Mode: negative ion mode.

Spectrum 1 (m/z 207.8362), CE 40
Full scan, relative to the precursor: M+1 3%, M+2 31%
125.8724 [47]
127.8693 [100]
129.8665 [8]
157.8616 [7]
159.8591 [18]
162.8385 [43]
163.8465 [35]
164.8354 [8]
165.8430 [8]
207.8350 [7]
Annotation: Likely inorganic or metal-containing ion. Elutes at 3.4 min.

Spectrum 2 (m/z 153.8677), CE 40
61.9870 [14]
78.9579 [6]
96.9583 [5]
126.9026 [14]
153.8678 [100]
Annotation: Likely inorganic or metal-containing ion. Elutes at 3.4 min.

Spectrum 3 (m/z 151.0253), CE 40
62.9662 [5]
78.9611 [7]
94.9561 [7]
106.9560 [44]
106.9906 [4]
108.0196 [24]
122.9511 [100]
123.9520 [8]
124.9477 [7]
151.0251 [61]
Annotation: Likely inorganic or metal-containing ion. The spectrum may be mixed. Elutes at 3.4 min.

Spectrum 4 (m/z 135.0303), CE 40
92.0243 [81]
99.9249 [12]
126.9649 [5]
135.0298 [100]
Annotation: Composition C4H7O5-; not identified further. May be an in-source fragment. The spectrum may be mixed. Elutes at 3.4 min.

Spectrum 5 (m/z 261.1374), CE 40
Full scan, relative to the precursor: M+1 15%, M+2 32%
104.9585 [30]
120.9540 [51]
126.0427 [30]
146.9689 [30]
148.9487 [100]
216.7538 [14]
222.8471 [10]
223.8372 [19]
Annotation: Likely inorganic or metal-containing ion. Elutes at 3.4 min.

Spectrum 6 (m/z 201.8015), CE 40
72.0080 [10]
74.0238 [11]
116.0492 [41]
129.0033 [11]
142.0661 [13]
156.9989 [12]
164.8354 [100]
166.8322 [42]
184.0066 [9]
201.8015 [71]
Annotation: Likely inorganic or metal-containing ion. A better scan would help confirm this. Elutes at 3.4 min.

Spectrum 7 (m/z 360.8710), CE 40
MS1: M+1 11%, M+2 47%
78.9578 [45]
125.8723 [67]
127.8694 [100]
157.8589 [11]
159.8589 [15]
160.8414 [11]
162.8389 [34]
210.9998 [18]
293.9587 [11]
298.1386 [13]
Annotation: Likely inorganic or metal-containing ion. Elutes at 3.4 min.

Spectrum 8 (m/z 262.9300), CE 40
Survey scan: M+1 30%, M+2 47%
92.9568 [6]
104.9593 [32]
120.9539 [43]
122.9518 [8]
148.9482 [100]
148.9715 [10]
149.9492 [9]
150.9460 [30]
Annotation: Likely inorganic or metal-containing ion. Elutes at 3.4 min.

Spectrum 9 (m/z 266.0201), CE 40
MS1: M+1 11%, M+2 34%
72.0080 [6] (C2H2NO2- loss of C8H8ClNaO2)
135.0074 [7]
135.0303 [100]
150.9445 [9]
181.0054 [13] (C9H6ClO2- loss of CH4NNaO2)
198.0322 [50] (C9H9ClNO2- loss of CHNaO2)
200.0287 [6]
215.0385 [7]
219.8471 [7]
266.0234 [7]
Annotation: [M-H+HCOONa]- of C9H10ClNO2; best candidate, uncertain: 2-Chloro-phenylalanine, NC(Cc1ccccc1Cl)C(=O)O. Likely class: Carboxylic acids and derivatives. This ion alone may not settle the call. Elutes at 3.4 min.

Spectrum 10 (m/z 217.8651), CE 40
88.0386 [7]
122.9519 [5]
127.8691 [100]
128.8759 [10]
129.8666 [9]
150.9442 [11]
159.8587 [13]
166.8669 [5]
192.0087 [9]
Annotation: Likely inorganic or metal-containing ion. Elutes at 3.4 min.

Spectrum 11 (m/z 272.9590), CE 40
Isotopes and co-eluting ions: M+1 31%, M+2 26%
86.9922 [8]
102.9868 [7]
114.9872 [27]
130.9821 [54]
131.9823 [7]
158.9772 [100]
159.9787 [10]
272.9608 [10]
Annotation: Likely inorganic or metal-containing ion. Elutes at 3.4 min.

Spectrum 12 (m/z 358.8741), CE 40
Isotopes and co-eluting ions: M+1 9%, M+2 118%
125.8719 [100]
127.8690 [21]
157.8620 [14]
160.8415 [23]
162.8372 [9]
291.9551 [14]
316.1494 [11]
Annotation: Likely inorganic or metal-containing ion. Elutes at 3.4 min.

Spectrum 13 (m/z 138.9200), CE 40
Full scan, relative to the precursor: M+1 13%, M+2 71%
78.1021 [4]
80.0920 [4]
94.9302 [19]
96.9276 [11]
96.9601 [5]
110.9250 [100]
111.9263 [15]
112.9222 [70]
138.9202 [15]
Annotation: Likely inorganic or metal-containing ion. Elutes at 3.4 min.

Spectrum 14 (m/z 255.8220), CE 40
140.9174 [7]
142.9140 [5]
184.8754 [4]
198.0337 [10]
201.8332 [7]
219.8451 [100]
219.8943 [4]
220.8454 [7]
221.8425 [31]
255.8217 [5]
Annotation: Likely inorganic or metal-containing ion. Elutes at 3.4 min.

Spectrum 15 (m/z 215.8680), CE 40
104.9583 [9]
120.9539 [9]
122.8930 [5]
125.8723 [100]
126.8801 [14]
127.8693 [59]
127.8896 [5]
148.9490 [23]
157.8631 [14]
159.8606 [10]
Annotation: Likely inorganic or metal-containing ion. Elutes at 3.4 min.

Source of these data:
Organism: Homo sapiens
Mass spectrometer: Thermo Q Exactive HF-X Orbitrap
Preparation in this study: Cells quenched in liquid nitrogen, ground and extracted with methanol:water 4:1 with internal standards, ultrasonicated, centrifuged; reversed-phase UPLC (HSS T3) with Q Exactive HF-X, positive and negative ion modes.
Method: negative ion mode
Strain: SNU-668 Erastin-resistant
Genotype: ESRP1 knockdown (shRNA)
Material: gastric cancer cells
Sample metadata: treatment: Knockout
Title: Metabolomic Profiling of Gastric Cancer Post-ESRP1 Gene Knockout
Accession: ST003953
